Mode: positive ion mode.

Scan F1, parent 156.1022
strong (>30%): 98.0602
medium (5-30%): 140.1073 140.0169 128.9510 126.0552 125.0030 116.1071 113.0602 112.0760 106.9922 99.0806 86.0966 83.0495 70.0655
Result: C8H14NO2+; most likely C8H13NO2 as [M+H]+. No structure assigned. Estimated probability 0.85. RT = 1.0 min.
Peaks:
  m/z 70.0655 C4H8N+ loss of C4H6O2
  m/z 83.0495 C5H7O+ loss of C3H7NO
  m/z 86.0966 C5H12N+ loss of C3H2O2
  m/z 98.0602 C5H8NO+ loss of C3H6O
  m/z 99.0806 C6H11O+ loss of C2H3NO
  m/z 112.0760 C6H10NO+ loss of C2H4O
  m/z 113.0602 C6H9O2+ loss of C2H5N
  m/z 126.0552 C6H8NO2+ loss of C2H6

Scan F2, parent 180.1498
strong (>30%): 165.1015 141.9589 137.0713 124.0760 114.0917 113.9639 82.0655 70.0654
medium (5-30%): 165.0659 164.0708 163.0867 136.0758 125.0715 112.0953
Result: The ion is C10H18N3+. This scan alone may not settle the call. Much of the strong signal is not assigned to this ion. RT = 0.7 min

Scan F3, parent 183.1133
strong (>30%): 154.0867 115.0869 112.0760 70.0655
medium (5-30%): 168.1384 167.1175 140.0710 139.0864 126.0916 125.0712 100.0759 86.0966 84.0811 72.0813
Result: Best ion formula, uncertain: C9H15N2O2+. Estimated probability 0.76. RT = 0.7 min.
Peaks:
  m/z 70.0655 C4H8N+
  m/z 72.0813 C4H10N+
  m/z 84.0811 C5H10N+ loss of C4H5NO2
  m/z 86.0966 C5H12N+ loss of C4H3NO2
  m/z 100.0759 C5H10NO+ loss of C4H5NO
  m/z 112.0760 C6H10NO+ loss of C3H5NO
  m/z 115.0869 C5H11N2O+ loss of C4H4O
  m/z 125.0712 C6H9N2O+ loss of C3H6O
  m/z 126.0916 C7H12NO+ loss of C2H3NO
  m/z 139.0864 C7H11N2O+ loss of C2H4O
  m/z 140.0710 C7H10NO2+ loss of C2H5N
  m/z 154.0867 C8H12NO2+ loss of CH3N

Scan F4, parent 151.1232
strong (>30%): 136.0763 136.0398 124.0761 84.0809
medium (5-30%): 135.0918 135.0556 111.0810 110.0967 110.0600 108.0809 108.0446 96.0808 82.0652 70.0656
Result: The ion is C9H15N2+. This scan alone may not settle the call. Much of the strong signal is not assigned to this ion. RT = 0.7 min

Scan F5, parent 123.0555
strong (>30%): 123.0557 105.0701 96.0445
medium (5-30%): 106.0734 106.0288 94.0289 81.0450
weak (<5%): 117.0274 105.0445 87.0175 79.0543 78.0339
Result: C6H7N2O+; most likely C6H6N2O as [M+H]+. No structure assigned. RT = 0.7 min

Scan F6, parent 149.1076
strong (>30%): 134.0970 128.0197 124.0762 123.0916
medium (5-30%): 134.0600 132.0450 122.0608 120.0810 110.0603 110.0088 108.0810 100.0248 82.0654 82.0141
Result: The ion is C9H13N2+. This scan alone may not settle the call. RT = 0.7 min

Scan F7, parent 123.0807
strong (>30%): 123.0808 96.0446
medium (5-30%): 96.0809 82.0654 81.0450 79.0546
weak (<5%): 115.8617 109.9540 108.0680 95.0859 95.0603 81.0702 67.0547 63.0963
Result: The ion is C8H11O+. This scan alone may not settle the call. RT = 1.0 min

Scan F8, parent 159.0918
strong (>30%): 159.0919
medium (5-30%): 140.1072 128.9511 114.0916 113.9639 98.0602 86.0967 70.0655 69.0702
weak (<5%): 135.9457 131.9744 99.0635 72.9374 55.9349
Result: Best ion formula, uncertain: C10H11N2+. This scan alone may not settle the call. RT = 1.1 min

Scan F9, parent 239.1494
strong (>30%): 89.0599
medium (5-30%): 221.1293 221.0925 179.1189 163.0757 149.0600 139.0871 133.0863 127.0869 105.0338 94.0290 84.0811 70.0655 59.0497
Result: By mass alone: 139.0871 C7H11N2O+, 133.0863 C6H13O3+, 127.0869 C6H11N2O+, 94.0290 C5H4NO+, 89.0599 C4H9O2+, 84.0811 C5H10N+, 70.0655 C4H8N+, 59.0497 C3H7O+. RT = 1.0 min

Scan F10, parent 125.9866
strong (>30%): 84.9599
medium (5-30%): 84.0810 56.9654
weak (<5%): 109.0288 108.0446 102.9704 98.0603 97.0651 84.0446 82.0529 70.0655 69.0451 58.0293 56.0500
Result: Likely inorganic or metal-containing ion. Estimated probability 0.80. RT = 1.1 min

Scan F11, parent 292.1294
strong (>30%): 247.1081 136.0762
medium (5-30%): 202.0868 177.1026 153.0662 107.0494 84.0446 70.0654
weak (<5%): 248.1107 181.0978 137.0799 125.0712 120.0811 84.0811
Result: Best ion formula, uncertain: C14H18N3O4+. Likely class: Carboxylic acids and derivatives. Estimated probability 0.76. RT = 0.7 min.
Peaks:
  m/z 70.0654 C4H8N+
  m/z 84.0446 C4H6NO+
  m/z 107.0494 C7H7O+
  m/z 136.0762 C8H10NO+
  m/z 153.0662 C7H9N2O2+
  m/z 177.1026 C10H13N2O+
  m/z 181.0978 C9H13N2O2+
  m/z 202.0868 C12H12NO2+ loss of C2H6N2O2
  m/z 247.1081 C13H15N2O3+ loss of CH3NO

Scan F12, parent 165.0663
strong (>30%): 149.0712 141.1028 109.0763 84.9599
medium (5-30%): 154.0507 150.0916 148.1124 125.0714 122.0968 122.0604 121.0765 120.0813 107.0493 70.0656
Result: The ion is C8H9N2O2+. This scan alone may not settle the call. Much of the strong signal is not assigned to this ion. RT = 0.9 min

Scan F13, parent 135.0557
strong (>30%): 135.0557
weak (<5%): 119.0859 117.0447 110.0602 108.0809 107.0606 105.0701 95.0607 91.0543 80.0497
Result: The ion is C7H7N2O+. RT = 1.2 min

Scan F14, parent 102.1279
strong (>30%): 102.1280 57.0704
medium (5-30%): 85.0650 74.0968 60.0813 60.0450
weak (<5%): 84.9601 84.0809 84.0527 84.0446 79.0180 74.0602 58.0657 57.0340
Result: [M+H]+ of C6H15N; best candidate, uncertain: Triethylamine, CCN(CC)CC. Likely class: Organonitrogen compounds. Estimated probability 0.64. RT = 0.8 min.
Peaks:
  m/z 57.0704 C4H9+ loss of C2H7N
  m/z 58.0657 C3H8N+ loss of C3H8
  m/z 60.0813 C3H10N+ loss of C3H6
  m/z 74.0968 C4H12N+ loss of C2H4
  m/z 102.1280 C6H16N+ precursor
Ranked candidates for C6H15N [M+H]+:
  Triethylamine, CCN(CC)CC, p=64%
  N,N-dimethylbutylamine, CCCCN(C)C, p=3%
  something else, p=33%

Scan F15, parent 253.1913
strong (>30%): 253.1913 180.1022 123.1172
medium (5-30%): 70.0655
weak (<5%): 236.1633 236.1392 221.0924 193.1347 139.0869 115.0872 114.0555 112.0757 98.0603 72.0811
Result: C14H25N2O2+; most likely C14H24N2O2 as [M+H]+. No structure assigned. Estimated probability 0.85. RT = 1.2 min.
Peaks:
  m/z 70.0655 C4H8N+
  m/z 72.0811 C4H10N+
  m/z 98.0603 C5H8NO+
  m/z 112.0757 C6H10NO+
  m/z 114.0555 C5H8NO2+
  m/z 115.0872 C5H11N2O+
  m/z 123.1172 C9H15+
  m/z 139.0869 C7H11N2O+
  m/z 180.1022 C10H14NO2+ loss of C4H11N
  m/z 193.1347 C11H17N2O+ loss of C3H8O
  m/z 253.1913 C14H25N2O2+ precursor
Ranked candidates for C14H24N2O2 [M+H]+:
  1-(2,2,6,6-tetramethylpiperidin-4-yl)piperidine-2,6-dione, CC1(C)CC(N2C(=O)CCCC2=O)CC(C)(C)N1, p=13%
  CC1CC(=O)N(C2CC(C)(C)NC(C)(C)C2)C1=O, p=12%
  something else, p=75%

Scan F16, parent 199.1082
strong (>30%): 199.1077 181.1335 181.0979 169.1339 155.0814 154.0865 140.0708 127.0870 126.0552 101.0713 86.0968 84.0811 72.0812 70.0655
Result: C9H15N2O3+; most likely C9H14N2O3 as [M+H]+. No structure assigned. Estimated probability 0.71. RT = 0.8 min.
Peaks:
  m/z 70.0655 C4H8N+
  m/z 72.0812 C4H10N+
  m/z 84.0811 C5H10N+
  m/z 86.0968 C5H12N+
  m/z 101.0713 C4H9N2O+ loss of C5H6O2
  m/z 126.0552 C6H8NO2+ loss of C3H7NO
  m/z 127.0870 C6H11N2O+ loss of C3H4O2
  m/z 140.0708 C7H10NO2+ loss of C2H5NO
  m/z 154.0865 C8H12NO2+ loss of CH3NO
  m/z 155.0814 C7H11N2O2+ loss of C2H4O
  m/z 181.0979 C9H13N2O2+ loss of H2O
  m/z 199.1077 C9H15N2O3+ precursor

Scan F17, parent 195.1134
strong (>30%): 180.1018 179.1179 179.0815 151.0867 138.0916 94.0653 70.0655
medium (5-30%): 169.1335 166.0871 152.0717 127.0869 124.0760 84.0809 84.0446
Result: C10H15N2O2+; most likely C10H14N2O2 as [M+H]+. No structure assigned. This scan alone may not settle the call. Estimated probability 0.77. RT = 1.2 min.
Peaks:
  m/z 70.0655 C4H8N+
  m/z 84.0446 C4H6NO+
  m/z 84.0809 C5H10N+
  m/z 94.0653 C6H8N+
  m/z 124.0760 C7H10NO+ loss of C3H5NO
  m/z 127.0869 C6H11N2O+ loss of C4H4O
  m/z 138.0916 C8H12NO+ loss of C2H3NO
  m/z 151.0867 C8H11N2O+ loss of C2H4O
  m/z 152.0717 C8H10NO2+ loss of C2H5N
  m/z 166.0871 C9H12NO2+ loss of CH3N
  m/z 179.0815 C9H11N2O2+ loss of CH4
Ranked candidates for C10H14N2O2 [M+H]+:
  Laccarin, CC(O)=C1C(O)=NC2C1=NCCC2C, p=8%
  O=C1C2CCCN2C(=O)C2CCCN12, p=7%
  something else, p=85%

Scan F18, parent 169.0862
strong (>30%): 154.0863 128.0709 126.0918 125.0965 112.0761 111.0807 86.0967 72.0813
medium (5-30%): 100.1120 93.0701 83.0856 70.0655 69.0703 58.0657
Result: Losses from the precursor: CO2 to 125.0965, C3H2O3 to 83.0856. By mass alone: 128.0709 C6H10NO2+, 125.0965 C8H13O+, 112.0761 C6H10NO+, 111.0807 C7H11O+, 93.0701 C7H9+, 83.0856 C6H11+, 69.0703 C5H9+, 58.0657 C3H8N+. RT = 1.1 min

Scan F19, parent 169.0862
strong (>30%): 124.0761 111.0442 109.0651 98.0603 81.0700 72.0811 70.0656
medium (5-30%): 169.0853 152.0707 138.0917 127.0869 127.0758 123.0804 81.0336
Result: Losses from the precursor: C2H2O to 127.0758, CH2O2 to 123.0804, C2H4O2 to 109.0651. By mass alone: 127.0869 C6H11N2O+, 127.0758 C7H11O2+, 124.0761 C7H10NO+, 123.0804 C8H11O+, 111.0442 C6H7O2+, 109.0651 C7H9O+, 98.0603 C5H8NO+, 81.0700 C6H9+, 81.0336 C5H5O+. RT = 0.8 min

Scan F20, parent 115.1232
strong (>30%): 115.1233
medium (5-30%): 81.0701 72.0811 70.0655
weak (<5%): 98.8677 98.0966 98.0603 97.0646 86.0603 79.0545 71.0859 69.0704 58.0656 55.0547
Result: C6H15N2+; most likely C6H14N2 as [M+H]+. No structure assigned. RT = 0.7 min

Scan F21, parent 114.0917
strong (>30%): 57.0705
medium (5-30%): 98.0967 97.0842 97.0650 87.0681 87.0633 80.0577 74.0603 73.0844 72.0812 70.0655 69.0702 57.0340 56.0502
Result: C6H12NO+; most likely C6H11NO as [M+H]+. No structure assigned. Estimated probability 0.80. RT = 1.1 min.
Peaks:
  m/z 56.0502 C3H6N+ loss of C3H6O
  m/z 57.0340 C3H5O+ loss of C3H7N
  m/z 57.0705 C4H9+ loss of C2H3NO
  m/z 69.0702 C5H9+ loss of CH3NO
  m/z 70.0655 C4H8N+ loss of C2H4O
  m/z 72.0812 C4H10N+ loss of C2H2O
  m/z 74.0603 C3H8NO+ loss of C3H4
  m/z 97.0650 C6H9O+ loss of NH3

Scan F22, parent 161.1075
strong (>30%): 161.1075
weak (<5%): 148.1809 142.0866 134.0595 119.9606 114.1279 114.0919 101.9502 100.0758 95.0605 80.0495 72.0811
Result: The ion is C10H13N2+. This scan alone may not settle the call. RT = 0.7 min

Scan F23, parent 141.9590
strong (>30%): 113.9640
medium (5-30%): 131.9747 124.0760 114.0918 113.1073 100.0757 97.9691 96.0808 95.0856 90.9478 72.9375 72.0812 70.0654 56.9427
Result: Likely iron adduct ion: FeC3H4NO2+. Estimated probability 0.97. RT = 1.0 min

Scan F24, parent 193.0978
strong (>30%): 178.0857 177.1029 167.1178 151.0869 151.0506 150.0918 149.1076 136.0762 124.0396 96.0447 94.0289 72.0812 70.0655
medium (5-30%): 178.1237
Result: The ion is C10H13N2O2+. This scan alone may not settle the call. Estimated probability 0.95. RT = 1.1 min.
Peaks:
  m/z 70.0655 C4H8N+
  m/z 72.0812 C4H10N+
  m/z 94.0289 C5H4NO+ loss of C5H9NO
  m/z 96.0447 C5H6NO+ loss of C5H7NO
  m/z 124.0396 C6H6NO2+ loss of C4H7N
  m/z 136.0762 C8H10NO+ loss of C2H3NO
  m/z 149.1076 C9H13N2+ loss of CO2
  m/z 150.0918 C9H12NO+ loss of HNCO
  m/z 151.0506 C7H7N2O2+ loss of C3H6
  m/z 151.0869 C8H11N2O+ loss of C2H2O

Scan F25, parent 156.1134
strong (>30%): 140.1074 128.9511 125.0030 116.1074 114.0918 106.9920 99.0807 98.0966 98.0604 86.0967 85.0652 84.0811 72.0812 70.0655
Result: C7H14N3O+; most likely C7H13N3O as [M+H]+. No structure assigned. This scan alone may not settle the call. Estimated probability 0.74. RT = 1.0 min.
Peaks:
  m/z 70.0655 C4H8N+ loss of C3H6N2O
  m/z 72.0812 C4H10N+ loss of C3H4N2O
  m/z 84.0811 C5H10N+ loss of C2H4N2O
  m/z 85.0652 C5H9O+ loss of C2H5N3
  m/z 86.0967 C5H12N+ loss of C2H2N2O
  m/z 98.0604 C5H8NO+ loss of C2H6N2
  m/z 98.0966 C6H12N+ loss of CH2N2O
  m/z 99.0807 C6H11O+ loss of CH3N3
  m/z 114.0918 C6H12NO+ loss of CH2N2
  m/z 116.1074 C6H14NO+ loss of CN2

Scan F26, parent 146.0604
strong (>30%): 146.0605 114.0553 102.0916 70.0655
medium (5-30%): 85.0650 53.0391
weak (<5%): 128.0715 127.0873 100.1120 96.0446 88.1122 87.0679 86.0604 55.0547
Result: By mass alone: 70.0655 C4H8N+, 53.0391 C4H5+. RT = 1.2 min

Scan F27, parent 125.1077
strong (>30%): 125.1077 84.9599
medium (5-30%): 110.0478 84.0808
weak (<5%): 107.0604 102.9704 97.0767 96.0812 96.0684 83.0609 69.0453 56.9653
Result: Best ion formula, uncertain: C7H13N2+. This scan alone may not settle the call. RT = 0.9 min

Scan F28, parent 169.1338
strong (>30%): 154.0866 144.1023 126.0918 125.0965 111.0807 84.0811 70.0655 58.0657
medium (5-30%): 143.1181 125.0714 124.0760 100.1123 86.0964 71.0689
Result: Best ion formula, uncertain: C9H17N2O+. Estimated probability 0.67. RT = 1.0 min.
Peaks:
  m/z 58.0657 C3H8N+
  m/z 70.0655 C4H8N+ loss of C5H9NO
  m/z 84.0811 C5H10N+ loss of C4H7NO
  m/z 86.0964 C5H12N+ loss of C4H5NO
  m/z 100.1123 C6H14N+ loss of C3H3NO
  m/z 111.0807 C7H11O+ loss of C2H6N2
  m/z 124.0760 C7H10NO+ loss of C2H7N
  m/z 125.0714 C6H9N2O+ loss of C3H8
  m/z 125.0965 C8H13O+ loss of CH4N2
  m/z 126.0918 C7H12NO+ loss of C2H5N
  m/z 143.1181 C7H15N2O+ loss of C2H2

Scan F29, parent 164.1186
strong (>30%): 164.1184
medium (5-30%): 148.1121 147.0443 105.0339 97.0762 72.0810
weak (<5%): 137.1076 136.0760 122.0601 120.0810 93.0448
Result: Best ion formula, uncertain: C9H14N3+. Another ion of the same compound would help confirm this. RT = 1.2 min

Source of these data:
Organism or sample type: Homo sapiens
Instrument: Q Exactive
Treatment: hydrogen peroxide bleaching
Method: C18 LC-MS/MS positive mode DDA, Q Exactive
Material: tooth crown (enamel and dentin)
Dataset: phase 3 300 human teeth samples
Tags: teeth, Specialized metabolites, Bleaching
